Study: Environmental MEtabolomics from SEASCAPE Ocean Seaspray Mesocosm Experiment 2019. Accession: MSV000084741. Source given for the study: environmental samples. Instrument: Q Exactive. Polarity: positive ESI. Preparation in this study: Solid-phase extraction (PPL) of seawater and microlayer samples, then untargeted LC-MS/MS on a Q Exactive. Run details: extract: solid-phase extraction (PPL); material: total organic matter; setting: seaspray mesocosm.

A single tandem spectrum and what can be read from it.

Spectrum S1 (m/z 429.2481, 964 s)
129.055/999 [C6H9O3+], 161.081/422 [C7H13O4+], 111.044/359 [C6H7O2+], 143.070/312 [C7H11O3+], 115.075/239 [C6H11O2+],
147.065/158 [C6H11O4+], 215.128/158 [C11H19O4+], 69.070/121 [C5H9+], 101.060/100 [C5H9O2+], 183.102/99 [C10H15O3+]
Annotation: C22H37O8+; most likely C22H36O8 as [M+H]+. No structure assigned.
Chance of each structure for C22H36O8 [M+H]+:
- CC1(C)COC(=O)CCCCC(=O)OCC(C)(C)COC(=O)CCCCC(=O)OC1 (0.26)
- CC1OC(=O)CCCCCC(=O)OC(C)C(C)OC(=O)CCCCCC(=O)OC1C (0.04)
- something else (0.70)
